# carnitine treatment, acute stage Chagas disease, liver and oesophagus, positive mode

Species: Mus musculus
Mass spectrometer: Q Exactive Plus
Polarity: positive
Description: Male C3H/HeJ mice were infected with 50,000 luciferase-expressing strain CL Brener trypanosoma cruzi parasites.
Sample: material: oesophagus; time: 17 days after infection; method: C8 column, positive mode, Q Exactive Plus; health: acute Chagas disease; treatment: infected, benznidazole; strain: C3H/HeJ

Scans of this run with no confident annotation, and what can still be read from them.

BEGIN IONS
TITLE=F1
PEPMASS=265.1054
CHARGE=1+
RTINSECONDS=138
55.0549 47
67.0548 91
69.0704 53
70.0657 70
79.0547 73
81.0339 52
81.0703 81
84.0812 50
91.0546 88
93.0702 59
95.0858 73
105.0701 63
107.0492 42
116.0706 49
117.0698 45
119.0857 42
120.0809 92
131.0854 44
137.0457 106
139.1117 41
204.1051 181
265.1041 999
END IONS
Small ions: 131.0854 C10H11+, 120.0809 C8H10N+, 119.0857 C9H11+, 117.0698 C9H9+, 116.0706 C5H10NO2+, 107.0492 C7H7O+, 105.0701 C8H9+, 95.0858 C7H11+, 93.0702 C7H9+, 91.0546 C7H7+, 84.0812 C5H10N+, 81.0703 C6H9+, 81.0339 C5H5O+, 79.0547 C6H7+, 70.0657 C4H8N+, 69.0704 C5H9+, 67.0548 C5H7+, 55.0549 C4H7+. Commonly read as 120.0809 (phenylalanine immonium), 91.0546 (benzyl or tropylium), 84.0812 (lysine or pipecolate immonium), though other structures fit.

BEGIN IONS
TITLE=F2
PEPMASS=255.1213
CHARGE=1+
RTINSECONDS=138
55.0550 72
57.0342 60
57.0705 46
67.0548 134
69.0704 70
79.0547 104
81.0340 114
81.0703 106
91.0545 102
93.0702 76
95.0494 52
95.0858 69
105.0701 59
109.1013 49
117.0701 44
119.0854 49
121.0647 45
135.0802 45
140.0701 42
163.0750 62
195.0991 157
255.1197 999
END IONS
Losses from the precursor: C6H10O5 to 93.0702. Small ions: 119.0854 C9H11+, 117.0701 C9H9+, 109.1013 C8H13+, 105.0701 C8H9+, 95.0858 C7H11+, 95.0494 C6H7O+, 93.0702 C7H9+, 91.0545 C7H7+, 81.0703 C6H9+, 81.0340 C5H5O+, 79.0547 C6H7+, 69.0704 C5H9+, 67.0548 C5H7+, 57.0705 C4H9+, 57.0342 C3H5O+, 55.0550 C4H7+. Commonly read as 91.0545 (benzyl or tropylium), though other structures fit.

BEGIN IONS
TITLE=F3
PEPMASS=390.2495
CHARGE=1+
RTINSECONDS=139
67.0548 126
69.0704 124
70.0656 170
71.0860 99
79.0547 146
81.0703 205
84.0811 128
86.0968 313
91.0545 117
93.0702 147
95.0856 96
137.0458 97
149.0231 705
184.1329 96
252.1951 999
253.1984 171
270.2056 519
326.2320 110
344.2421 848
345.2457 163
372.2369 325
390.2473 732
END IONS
Small ions: 95.0856 C7H11+, 93.0702 C7H9+, 91.0545 C7H7+, 86.0968 C5H12N+, 84.0811 C5H10N+, 81.0703 C6H9+, 79.0547 C6H7+, 71.0860 C5H11+, 70.0656 C4H8N+, 69.0704 C5H9+, 67.0548 C5H7+. Commonly read as 86.0968 (leucine or isoleucine immonium), 70.0656 (proline immonium), though other structures fit.

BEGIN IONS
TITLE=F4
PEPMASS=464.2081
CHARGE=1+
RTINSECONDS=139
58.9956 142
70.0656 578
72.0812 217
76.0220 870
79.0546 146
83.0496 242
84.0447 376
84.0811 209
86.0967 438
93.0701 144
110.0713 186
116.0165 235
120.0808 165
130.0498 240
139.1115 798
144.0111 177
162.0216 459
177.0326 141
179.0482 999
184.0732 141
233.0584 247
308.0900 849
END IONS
[M+H]+ of C19H33N3O8S; probably 4-hydroxynonenal glutathione, CCCCCC(O)C(CC=O)SCC(NC(=O)CCC(N)C(=O)O)C(=O)NCC(=O)O or a near isomer. Class: Carboxylic acids and derivatives. (p = 0.85).
Fragment ions: 184.0732 C9H12O4+•; 144.0111 C5H6NO2S+; 139.1115 C9H15O+; 130.0498 C5H8NO3+; 120.0808 C8H10N+; 116.0165 C4H6NOS+; 110.0713 C5H8N3+; 93.0701 C7H9+; 86.0967 C5H12N+; 84.0811 C5H10N+; 84.0447 C4H6NO+; 83.0496 C5H7O+; 79.0546 C6H7+; 76.0220 C2H6NS+; 72.0812 C4H10N+; 70.0656 C4H8N+; 58.9956 C2H3S+
Structure candidates for C19H33N3O8S [M+H]+, most likely first: GSHNA, CCCCCC1OC(O)CC1SCC(NC(=O)CCC(N)C(=O)O)C(=O)NCC(=O)O 0.30; 4-hydroxynonenal glutathione, CCCCCC(O)C(CC=O)SCC(NC(=O)CCC(N)C(=O)O)C(=O)NCC(=O)O 0.29; none of these 0.41

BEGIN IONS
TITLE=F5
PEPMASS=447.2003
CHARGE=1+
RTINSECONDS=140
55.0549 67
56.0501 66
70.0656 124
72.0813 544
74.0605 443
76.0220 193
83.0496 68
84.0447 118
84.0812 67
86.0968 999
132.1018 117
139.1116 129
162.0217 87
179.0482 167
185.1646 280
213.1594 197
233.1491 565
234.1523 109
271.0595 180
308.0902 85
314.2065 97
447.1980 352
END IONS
Small ions: 86.0968 C5H12N+, 84.0812 C5H10N+, 84.0447 C4H6NO+, 83.0496 C5H7O+, 74.0605 C3H8NO+, 72.0813 C4H10N+, 70.0656 C4H8N+, 56.0501 C3H6N+, 55.0549 C4H7+.

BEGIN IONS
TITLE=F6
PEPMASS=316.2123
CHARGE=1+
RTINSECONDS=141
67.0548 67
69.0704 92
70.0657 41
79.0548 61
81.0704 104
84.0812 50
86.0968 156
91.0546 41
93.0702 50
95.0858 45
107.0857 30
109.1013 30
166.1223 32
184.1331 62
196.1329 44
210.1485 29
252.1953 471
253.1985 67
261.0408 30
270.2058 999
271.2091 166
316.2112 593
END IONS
Ion C16H30NO5+, likely [M+H]+ of C16H29NO5; structure open. (p = 0.88).
Fragment ions: 316.2112 C16H30NO5+ precursor; 270.2058 C15H28NO3+ loss of CH2O2; 252.1953 C15H26NO2+ loss of CH2O2 + H2O; 196.1329 C11H18NO2+; 184.1331 C10H18NO2+; 95.0858 C7H11+; 93.0702 C7H9+; 91.0546 C7H7+; 86.0968 C5H12N+; 84.0812 C5H10N+; 81.0704 C6H9+; 79.0548 C6H7+; 70.0657 C4H8N+; 69.0704 C5H9+; 67.0548 C5H7+

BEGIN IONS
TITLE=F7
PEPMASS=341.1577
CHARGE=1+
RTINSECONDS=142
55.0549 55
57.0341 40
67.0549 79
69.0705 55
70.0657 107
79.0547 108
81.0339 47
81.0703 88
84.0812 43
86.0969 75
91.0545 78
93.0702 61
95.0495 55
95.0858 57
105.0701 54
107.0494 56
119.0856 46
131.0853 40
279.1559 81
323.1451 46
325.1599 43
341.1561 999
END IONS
Candidate ion formulas, none certain: C11H26N4O6P+, score 0.58. The first would be C11H25N4O6P as [M+H]+. Under C11H26N4O6P+: main product ions: 119.0856 C9H11+, 107.0494 C7H7O+, 105.0701 C8H9+, 95.0858 C7H11+, 95.0495 C6H7O+, 93.0702 C7H9+, 91.0545 C7H7+, 86.0969 C5H12N+, 84.0812 C5H10N+, 81.0703 C6H9+, 81.0339 C5H5O+, 79.0547 C6H7+, 70.0657 C4H8N+, 69.0705 C5H9+, 67.0549 C5H7+, 57.0341 C3H5O+, 55.0549 C4H7+.

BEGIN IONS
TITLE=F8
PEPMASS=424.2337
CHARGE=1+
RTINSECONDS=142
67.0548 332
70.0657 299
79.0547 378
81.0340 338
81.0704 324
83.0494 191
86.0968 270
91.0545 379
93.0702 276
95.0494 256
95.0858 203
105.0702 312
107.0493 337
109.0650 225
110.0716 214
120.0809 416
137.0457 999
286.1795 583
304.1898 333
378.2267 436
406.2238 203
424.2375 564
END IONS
Losses from the precursor: H2O to 406.2238. Small ions: 120.0809 C8H10N+, 110.0716 C5H8N3+, 109.0650 C7H9O+, 107.0493 C7H7O+, 105.0702 C8H9+, 95.0858 C7H11+, 95.0494 C6H7O+, 93.0702 C7H9+, 91.0545 C7H7+, 86.0968 C5H12N+, 83.0494 C5H7O+, 81.0704 C6H9+, 81.0340 C5H5O+, 79.0547 C6H7+, 70.0657 C4H8N+, 67.0548 C5H7+. Commonly read as 120.0809 (phenylalanine immonium), 110.0716 (histidine immonium), 91.0545 (benzyl or tropylium), though other structures fit.

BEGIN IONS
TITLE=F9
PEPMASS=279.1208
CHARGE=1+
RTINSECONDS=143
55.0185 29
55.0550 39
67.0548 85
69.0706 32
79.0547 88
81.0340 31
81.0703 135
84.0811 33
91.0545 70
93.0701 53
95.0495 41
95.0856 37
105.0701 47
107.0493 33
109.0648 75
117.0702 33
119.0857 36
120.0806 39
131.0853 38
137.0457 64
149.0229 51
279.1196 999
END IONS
Small ions: 131.0853 C10H11+, 120.0806 C8H10N+, 119.0857 C9H11+, 117.0702 C9H9+, 109.0648 C7H9O+, 107.0493 C7H7O+, 105.0701 C8H9+, 95.0856 C7H11+, 95.0495 C6H7O+, 93.0701 C7H9+, 91.0545 C7H7+, 84.0811 C5H10N+, 81.0703 C6H9+, 81.0340 C5H5O+, 79.0547 C6H7+, 69.0706 C5H9+, 67.0548 C5H7+, 55.0550 C4H7+, 55.0185 C3H3O+. Commonly read as 120.0806 (phenylalanine immonium), 91.0545 (benzyl or tropylium), 84.0811 (lysine or pipecolate immonium), though other structures fit.

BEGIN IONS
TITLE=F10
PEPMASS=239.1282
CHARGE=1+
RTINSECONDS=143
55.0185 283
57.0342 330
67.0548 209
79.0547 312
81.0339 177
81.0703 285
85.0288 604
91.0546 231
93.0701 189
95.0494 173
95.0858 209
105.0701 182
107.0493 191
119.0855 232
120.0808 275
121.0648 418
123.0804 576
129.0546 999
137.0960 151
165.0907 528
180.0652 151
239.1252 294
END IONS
Losses from the precursor: C6H10O4 to 93.0701. Small ions: 120.0808 C8H10N+, 119.0855 C9H11+, 107.0493 C7H7O+, 105.0701 C8H9+, 95.0858 C7H11+, 95.0494 C6H7O+, 93.0701 C7H9+, 91.0546 C7H7+, 85.0288 C4H5O2+, 81.0703 C6H9+, 81.0339 C5H5O+, 79.0547 C6H7+, 67.0548 C5H7+, 57.0342 C3H5O+, 55.0185 C3H3O+. Commonly read as 120.0808 (phenylalanine immonium), 91.0546 (benzyl or tropylium), though other structures fit. Candidate ion formulas, none certain: C13H19O4+, score 0.44. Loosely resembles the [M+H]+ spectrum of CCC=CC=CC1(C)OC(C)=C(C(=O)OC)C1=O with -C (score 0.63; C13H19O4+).

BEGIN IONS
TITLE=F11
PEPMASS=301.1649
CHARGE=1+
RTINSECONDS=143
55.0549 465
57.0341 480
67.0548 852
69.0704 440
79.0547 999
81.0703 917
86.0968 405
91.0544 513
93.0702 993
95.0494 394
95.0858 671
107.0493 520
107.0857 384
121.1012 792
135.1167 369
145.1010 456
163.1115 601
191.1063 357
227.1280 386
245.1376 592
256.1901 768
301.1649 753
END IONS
Small ions: 135.1167 C10H15+, 107.0857 C8H11+, 107.0493 C7H7O+, 95.0858 C7H11+, 95.0494 C6H7O+, 93.0702 C7H9+, 91.0544 C7H7+, 86.0968 C5H12N+, 81.0703 C6H9+, 79.0547 C6H7+, 69.0704 C5H9+, 67.0548 C5H7+, 57.0341 C3H5O+, 55.0549 C4H7+. Commonly read as 91.0544 (benzyl or tropylium), 86.0968 (leucine or isoleucine immonium), though other structures fit.

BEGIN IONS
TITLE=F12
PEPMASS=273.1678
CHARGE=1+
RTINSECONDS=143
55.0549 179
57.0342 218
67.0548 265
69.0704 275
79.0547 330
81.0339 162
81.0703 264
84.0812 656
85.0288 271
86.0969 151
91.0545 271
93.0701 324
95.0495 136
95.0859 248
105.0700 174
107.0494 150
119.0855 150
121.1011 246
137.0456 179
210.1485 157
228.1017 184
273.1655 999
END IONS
Small ions: 119.0855 C9H11+, 105.0700 C8H9+, 95.0859 C7H11+, 93.0701 C7H9+, 91.0545 C7H7+, 86.0969 C5H12N+, 84.0812 C5H10N+, 81.0703 C6H9+, 79.0547 C6H7+, 69.0704 C5H9+, 67.0548 C5H7+, 57.0342 C3H5O+, 55.0549 C4H7+. Commonly read as 91.0545 (benzyl or tropylium), 86.0969 (leucine or isoleucine immonium), 84.0812 (lysine or pipecolate immonium), though other structures fit.

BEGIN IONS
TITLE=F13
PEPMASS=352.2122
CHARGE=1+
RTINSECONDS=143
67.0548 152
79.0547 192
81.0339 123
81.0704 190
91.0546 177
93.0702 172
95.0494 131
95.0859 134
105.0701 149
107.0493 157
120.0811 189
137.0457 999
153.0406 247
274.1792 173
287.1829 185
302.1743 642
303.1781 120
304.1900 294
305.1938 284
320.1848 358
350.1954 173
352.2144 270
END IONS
Small ions: 120.0811 C8H10N+, 107.0493 C7H7O+, 105.0701 C8H9+, 95.0859 C7H11+, 95.0494 C6H7O+, 93.0702 C7H9+, 91.0546 C7H7+, 81.0704 C6H9+, 81.0339 C5H5O+, 79.0547 C6H7+, 67.0548 C5H7+. Commonly read as 120.0811 (phenylalanine immonium), 91.0546 (benzyl or tropylium), though other structures fit.

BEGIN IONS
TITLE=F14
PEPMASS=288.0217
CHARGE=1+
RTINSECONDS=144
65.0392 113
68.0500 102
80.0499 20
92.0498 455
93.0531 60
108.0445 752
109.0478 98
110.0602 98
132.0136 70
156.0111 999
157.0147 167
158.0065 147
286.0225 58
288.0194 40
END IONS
Small ions: 108.0445 C6H6NO+, 68.0500 C4H6N+, 65.0392 C5H5+.

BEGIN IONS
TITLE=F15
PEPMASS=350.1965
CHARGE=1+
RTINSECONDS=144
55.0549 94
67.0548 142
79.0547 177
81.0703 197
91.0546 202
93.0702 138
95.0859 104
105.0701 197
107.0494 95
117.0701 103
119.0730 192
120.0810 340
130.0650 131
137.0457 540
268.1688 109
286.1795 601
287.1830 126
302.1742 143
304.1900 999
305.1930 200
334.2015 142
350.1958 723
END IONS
Small ions: 130.0650 C9H8N+, 120.0810 C8H10N+, 117.0701 C9H9+, 107.0494 C7H7O+, 105.0701 C8H9+, 95.0859 C7H11+, 93.0702 C7H9+, 91.0546 C7H7+, 81.0703 C6H9+, 79.0547 C6H7+, 67.0548 C5H7+, 55.0549 C4H7+. Commonly read as 120.0810 (phenylalanine immonium), 91.0546 (benzyl or tropylium), though other structures fit.
